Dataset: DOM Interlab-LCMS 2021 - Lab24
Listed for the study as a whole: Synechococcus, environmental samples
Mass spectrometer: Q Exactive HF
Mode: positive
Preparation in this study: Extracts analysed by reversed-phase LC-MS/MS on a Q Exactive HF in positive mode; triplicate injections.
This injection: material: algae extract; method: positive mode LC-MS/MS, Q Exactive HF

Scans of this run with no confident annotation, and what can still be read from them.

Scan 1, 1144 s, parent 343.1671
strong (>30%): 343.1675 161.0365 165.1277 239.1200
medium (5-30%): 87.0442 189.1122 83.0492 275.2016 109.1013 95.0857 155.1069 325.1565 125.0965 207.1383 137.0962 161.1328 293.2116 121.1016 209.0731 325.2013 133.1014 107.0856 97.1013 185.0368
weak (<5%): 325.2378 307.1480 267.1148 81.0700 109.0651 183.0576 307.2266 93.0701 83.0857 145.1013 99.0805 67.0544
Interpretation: Precursor loses H2O to 325.1565. Tentative formulas, best first: C17H28O5P+ (score 0.80, explains 88%); C18H28ClO4+ (score 0.16, explains 93%). If C17H28O5P+: peaks explained: 325.1565 C17H26O4P+, 267.1148 C14H20O3P+, 207.1383 C13H19O2+, 185.0368 C8H10O3P+, 165.1277 C11H17O+, 161.1328 C12H17+, 161.0365 C6H10O3P+, 155.1069 C9H15O2+, 145.1013 C11H13+, 137.0962 C9H13O+, 133.1014 C10H13+, 125.0965 C8H13O+, 109.1013 C8H13+, 109.0651 C7H9O+, 107.0856 C8H11+, 99.0805 C6H11O+, 97.1013 C7H13+, 95.0857 C7H11+, 93.0701 C7H9+, 87.0442 C4H7O2+, 83.0857 C6H11+, 83.0492 C5H7O+, 81.0700 C6H9+, 67.0544 C5H7+. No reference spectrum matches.

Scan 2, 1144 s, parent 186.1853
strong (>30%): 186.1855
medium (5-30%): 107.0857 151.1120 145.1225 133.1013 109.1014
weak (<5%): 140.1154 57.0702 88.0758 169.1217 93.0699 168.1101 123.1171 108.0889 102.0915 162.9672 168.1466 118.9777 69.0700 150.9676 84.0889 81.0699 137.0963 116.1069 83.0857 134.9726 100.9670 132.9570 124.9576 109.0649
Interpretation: Best ion formula, uncertain: C11H24NO+.

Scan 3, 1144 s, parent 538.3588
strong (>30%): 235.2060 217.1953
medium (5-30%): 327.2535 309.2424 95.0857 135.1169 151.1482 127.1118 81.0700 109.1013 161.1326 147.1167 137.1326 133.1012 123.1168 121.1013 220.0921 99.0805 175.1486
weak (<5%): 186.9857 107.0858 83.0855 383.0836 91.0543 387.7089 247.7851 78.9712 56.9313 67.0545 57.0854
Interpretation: Ion C26H52NO10+, likely [M+NH4]+ of C26H48O10; structure open. Confidence 0.77.
Peak assignments: 81.0700 C6H9+ | 83.0855 C6H11+ | 91.0543 C7H7+ | 95.0857 C7H11+ | 99.0805 C6H11O+ | 107.0858 C8H11+ | 109.1013 C8H13+ | 123.1168 C9H15+ | 127.1118 C8H15O+ | 133.1012 C10H13+ | 135.1169 C10H15+ | 137.1326 C10H17+ | 147.1167 C11H15+ | 151.1482 C11H19+ | 161.1326 C12H17+ | 175.1486 C13H19+ | 217.1953 C16H25+ | 235.2060 C16H27O+ | 327.2535 C19H35O4+

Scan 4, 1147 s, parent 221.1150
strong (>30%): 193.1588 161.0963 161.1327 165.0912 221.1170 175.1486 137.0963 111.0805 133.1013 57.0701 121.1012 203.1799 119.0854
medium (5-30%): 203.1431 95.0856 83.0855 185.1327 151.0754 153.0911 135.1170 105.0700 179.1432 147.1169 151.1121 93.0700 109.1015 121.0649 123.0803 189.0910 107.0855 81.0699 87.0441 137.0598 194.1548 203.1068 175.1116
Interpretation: Best ion formula, uncertain: C11H18NaO3+. Confidence 0.65.
Peak assignments: 57.0701 C4H9+ | 81.0699 C6H9+ | 83.0855 C6H11+ | 87.0441 C4H7O2+ | 93.0700 C7H9+ | 95.0856 C7H11+ | 105.0700 C8H9+ | 107.0855 C8H11+ | 109.1015 C8H13+ | 111.0805 C7H11O+ | 119.0854 C9H11+ | 121.0649 C8H9O+ | 123.0803 C8H11O+ | 133.1013 C10H13+ | 135.1170 C10H15+ | 137.0598 C8H9O2+ | 137.0963 C9H13O+ | 147.1169 C11H15+ | 151.0754 C9H11O2+ | 151.1121 C10H15O+ | 153.0911 C9H13O2+ | 161.0963 C11H13O+ | 165.0912 C10H13O2+ | 221.1170 C11H18NaO3+ precursor

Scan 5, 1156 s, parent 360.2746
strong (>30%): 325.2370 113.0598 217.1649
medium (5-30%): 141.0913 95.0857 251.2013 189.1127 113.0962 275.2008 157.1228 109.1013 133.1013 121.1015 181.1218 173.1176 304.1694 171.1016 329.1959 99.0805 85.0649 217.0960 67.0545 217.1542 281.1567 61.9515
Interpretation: Best ion formula, uncertain: C19H38NO5+. Confidence 0.65.
Peak assignments: 67.0545 C5H7+ | 85.0649 C5H9O+ | 95.0857 C7H11+ | 99.0805 C6H11O+ | 109.1013 C8H13+ | 113.0598 C6H9O2+ | 113.0962 C7H13O+ | 133.1013 C10H13+ | 141.0913 C8H13O2+ | 157.1228 C9H17O2+ | 171.1016 C9H15O3+ | 173.1176 C9H17O3+ | 181.1218 C11H17O2+ | 189.1127 C9H17O4+ | 251.2013 C16H27O2+ | 275.2008 C18H27O2+ | 325.2370 C19H33O4+

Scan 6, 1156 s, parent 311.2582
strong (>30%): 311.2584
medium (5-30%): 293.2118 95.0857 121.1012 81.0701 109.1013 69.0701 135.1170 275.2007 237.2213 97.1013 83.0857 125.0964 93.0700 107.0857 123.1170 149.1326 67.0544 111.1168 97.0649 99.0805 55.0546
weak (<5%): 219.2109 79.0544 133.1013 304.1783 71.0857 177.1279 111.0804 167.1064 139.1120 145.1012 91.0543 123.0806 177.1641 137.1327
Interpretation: The ion is C19H35O3+. Confidence 1.00.
Peak assignments: 55.0546 C4H7+ | 67.0544 C5H7+ | 69.0701 C5H9+ | 71.0857 C5H11+ | 79.0544 C6H7+ | 81.0701 C6H9+ | 83.0857 C6H11+ | 91.0543 C7H7+ | 93.0700 C7H9+ | 95.0857 C7H11+ | 97.0649 C6H9O+ | 97.1013 C7H13+ | 99.0805 C6H11O+ | 107.0857 C8H11+ | 109.1013 C8H13+ | 111.0804 C7H11O+ | 111.1168 C8H15+ | 123.0806 C8H11O+ | 123.1170 C9H15+ | 125.0964 C8H13O+ | 133.1013 C10H13+ | 135.1170 C10H15+ | 137.1327 C10H17+ | 139.1120 C9H15O+ | 145.1012 C11H13+ | 149.1326 C11H17+ | 167.1064 C10H15O2+ | 177.1641 C13H21+ | 219.2109 C16H27+ | 237.2213 C16H29O+ | 311.2584 C19H35O3+ precursor

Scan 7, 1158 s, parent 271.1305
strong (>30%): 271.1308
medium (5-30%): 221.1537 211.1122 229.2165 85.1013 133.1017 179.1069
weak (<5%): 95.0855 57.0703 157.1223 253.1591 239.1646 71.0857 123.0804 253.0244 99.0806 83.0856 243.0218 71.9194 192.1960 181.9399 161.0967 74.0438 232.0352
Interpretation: Ion C15H20NaO3+, likely [M+Na]+ of C15H20O3; structure open. Another ion of the same compound would help confirm this. Confidence 0.72.
Peak assignments: 57.0703 C4H9+ | 71.0857 C5H11+ | 83.0856 C6H11+ | 85.1013 C6H13+ | 95.0855 C7H11+ | 99.0806 C6H11O+ | 123.0804 C8H11O+ | 133.1017 C10H13+ | 157.1223 C9H17O2+ | 161.0967 C11H13O+ | 179.1069 C11H15O2+ | 211.1122 C15H15O+ | 271.1308 C15H20NaO3+ precursor

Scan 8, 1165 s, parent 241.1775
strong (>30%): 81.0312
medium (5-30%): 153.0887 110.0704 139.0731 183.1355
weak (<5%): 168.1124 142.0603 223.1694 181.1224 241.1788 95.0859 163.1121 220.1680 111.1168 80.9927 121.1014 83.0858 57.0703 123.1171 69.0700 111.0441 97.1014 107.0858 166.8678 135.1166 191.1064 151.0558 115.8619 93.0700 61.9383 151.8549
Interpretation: Ion C12H26NaO3+, likely [M+Na]+ of C12H26O3; structure open. Another ion of the same compound would help confirm this. Confidence 0.88.
Peak assignments: 81.0312 C3H6NaO+ | 139.0731 C6H12NaO2+ | 153.0887 C7H14NaO2+ | 183.1355 C9H20NaO2+ | 241.1788 C12H26NaO3+ precursor

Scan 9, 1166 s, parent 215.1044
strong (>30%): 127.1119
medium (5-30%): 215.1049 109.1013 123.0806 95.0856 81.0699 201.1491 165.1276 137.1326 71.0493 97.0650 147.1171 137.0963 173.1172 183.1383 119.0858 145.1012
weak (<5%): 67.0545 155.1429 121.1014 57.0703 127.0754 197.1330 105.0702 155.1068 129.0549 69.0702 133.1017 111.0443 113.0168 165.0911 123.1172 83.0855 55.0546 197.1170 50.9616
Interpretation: Fragments with one fitting formula: 147.1171 C11H15+, 145.1012 C11H13+, 137.0963 C9H13O+, 127.1119 C8H15O+, 123.0806 C8H11O+, 119.0858 C9H11+, 109.1013 C8H13+, 97.0650 C6H9O+, 95.0856 C7H11+, 81.0699 C6H9+, 71.0493 C4H7O+. No formula scored well. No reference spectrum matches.

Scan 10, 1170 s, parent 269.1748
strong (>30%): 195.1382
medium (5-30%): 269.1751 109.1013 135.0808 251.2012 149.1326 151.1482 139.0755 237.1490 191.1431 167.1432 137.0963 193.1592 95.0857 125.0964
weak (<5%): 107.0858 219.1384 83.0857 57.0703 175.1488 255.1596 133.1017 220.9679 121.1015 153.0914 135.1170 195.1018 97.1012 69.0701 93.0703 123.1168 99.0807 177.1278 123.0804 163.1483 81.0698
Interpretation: Ion C15H25O4+, likely [M+H]+ of C15H24O4; structure open. Confidence 0.90.
Peak assignments: 95.0857 C7H11+ | 107.0858 C8H11+ | 109.1013 C8H13+ | 125.0964 C8H13O+ | 135.0808 C9H11O+ | 137.0963 C9H13O+ | 139.0755 C8H11O2+ | 149.1326 C11H17+ | 151.1482 C11H19+ | 167.1432 C11H19O+ | 191.1431 C13H19O+ | 193.1592 C13H21O+ | 195.1382 C12H19O2+ | 237.1490 C14H21O3+ | 269.1751 C15H25O4+ precursor

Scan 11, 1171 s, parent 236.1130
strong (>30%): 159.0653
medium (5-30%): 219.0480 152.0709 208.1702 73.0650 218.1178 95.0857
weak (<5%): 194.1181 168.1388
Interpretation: [M+NH4]+ of C9H14O6; best candidate, uncertain: triacetin, CC(=O)OCC(COC(C)=O)OC(C)=O. Confidence 0.52.
Structure candidates for C9H14O6 [M+NH4]+, most likely first: triacetin, CC(=O)OCC(COC(C)=O)OC(C)=O: 0.52 | something else: 0.48
Peak assignments: 73.0650 C4H9O+ | 95.0857 C7H11+ | 152.0709 C8H10NO2+ | 159.0653 C7H11O4+

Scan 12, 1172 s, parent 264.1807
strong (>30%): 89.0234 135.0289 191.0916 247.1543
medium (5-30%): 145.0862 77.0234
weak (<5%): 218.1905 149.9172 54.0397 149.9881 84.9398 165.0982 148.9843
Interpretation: Best ion formula, uncertain: C12H26NO5+. Confidence 0.86.
Peak assignments: 77.0234 C2H5O3+ | 89.0234 C3H5O3+ | 135.0289 C4H7O5+ | 145.0862 C7H13O3+ | 191.0916 C8H15O5+ | 247.1543 C12H23O5+

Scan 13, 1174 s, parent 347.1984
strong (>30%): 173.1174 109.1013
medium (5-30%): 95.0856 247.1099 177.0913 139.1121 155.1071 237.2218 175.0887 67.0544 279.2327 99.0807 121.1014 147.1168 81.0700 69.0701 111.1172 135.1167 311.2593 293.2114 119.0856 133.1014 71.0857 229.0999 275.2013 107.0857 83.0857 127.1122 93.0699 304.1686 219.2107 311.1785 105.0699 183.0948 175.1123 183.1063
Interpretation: Fragments with one fitting formula: 173.1174 C9H17O3+, 155.1071 C9H15O2+, 147.1168 C11H15+, 139.1121 C9H15O+, 135.1167 C10H15+, 133.1014 C10H13+, 127.1122 C8H15O+, 119.0856 C9H11+, 111.1172 C8H15+, 109.1013 C8H13+, 107.0857 C8H11+, 105.0699 C8H9+, 99.0807 C6H11O+, 95.0856 C7H11+, 93.0699 C7H9+, 83.0857 C6H11+, 81.0700 C6H9+, 71.0857 C5H11+, 69.0701 C5H9+, 67.0544 C5H7+. Tentative formulas, best first: C17H32O5P+ (score 0.34, explains 88%); C19H32KO3+ (score 0.13, explains 96%). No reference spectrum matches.

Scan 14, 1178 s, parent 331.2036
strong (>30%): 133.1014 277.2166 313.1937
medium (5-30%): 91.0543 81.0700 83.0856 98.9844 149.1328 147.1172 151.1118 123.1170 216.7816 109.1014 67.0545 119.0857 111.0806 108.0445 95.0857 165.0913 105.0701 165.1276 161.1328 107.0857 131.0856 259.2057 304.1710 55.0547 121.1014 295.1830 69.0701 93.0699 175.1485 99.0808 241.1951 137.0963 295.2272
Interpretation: Precursor loses H2O to 313.1937. Fragments with one fitting formula: 165.1276 C11H17O+, 165.0913 C10H13O2+, 161.1328 C12H17+, 151.1118 C10H15O+, 149.1328 C11H17+, 147.1172 C11H15+, 137.0963 C9H13O+, 133.1014 C10H13+, 131.0856 C10H11+, 123.1170 C9H15+, 119.0857 C9H11+, 111.0806 C7H11O+, 109.1014 C8H13+, 108.0445 C6H6NO+, 107.0857 C8H11+, 105.0701 C8H9+, 99.0808 C6H11O+, 95.0857 C7H11+, 93.0699 C7H9+, 91.0543 C7H7+, 83.0856 C6H11+, 81.0700 C6H9+, 69.0701 C5H9+, 67.0545 C5H7+, 55.0547 C4H7+. Possible markers: 91.0543 (benzyl or tropylium). Tentative formulas, best first: C19H32KO2+ (score 0.13, explains 92%). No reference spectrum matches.

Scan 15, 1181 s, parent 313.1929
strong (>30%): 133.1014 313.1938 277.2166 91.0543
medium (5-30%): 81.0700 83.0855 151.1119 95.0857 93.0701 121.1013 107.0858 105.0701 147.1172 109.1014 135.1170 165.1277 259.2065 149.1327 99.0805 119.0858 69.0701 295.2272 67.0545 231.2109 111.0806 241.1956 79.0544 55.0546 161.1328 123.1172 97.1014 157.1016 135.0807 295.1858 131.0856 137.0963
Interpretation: Precursor loses HCl to 277.2166. Fragments with one fitting formula: 165.1277 C11H17O+, 161.1328 C12H17+, 157.1016 C12H13+, 151.1119 C10H15O+, 149.1327 C11H17+, 147.1172 C11H15+, 137.0963 C9H13O+, 135.1170 C10H15+, 135.0807 C9H11O+, 133.1014 C10H13+, 131.0856 C10H11+, 123.1172 C9H15+, 119.0858 C9H11+, 111.0806 C7H11O+, 109.1014 C8H13+, 107.0858 C8H11+, 105.0701 C8H9+, 99.0805 C6H11O+, 97.1014 C7H13+, 95.0857 C7H11+, 93.0701 C7H9+, 91.0543 C7H7+, 83.0855 C6H11+, 81.0700 C6H9+, 79.0544 C6H7+, 69.0701 C5H9+, 67.0545 C5H7+, 55.0546 C4H7+. Possible markers: 91.0543 (benzyl or tropylium). No formula scored well. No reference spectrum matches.

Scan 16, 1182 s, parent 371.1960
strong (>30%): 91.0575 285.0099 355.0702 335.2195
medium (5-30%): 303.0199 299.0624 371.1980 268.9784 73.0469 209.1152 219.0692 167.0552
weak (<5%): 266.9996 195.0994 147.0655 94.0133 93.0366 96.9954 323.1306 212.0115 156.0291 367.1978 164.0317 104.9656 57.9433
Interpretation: Reads as siloxane background ion. Confidence 0.95.
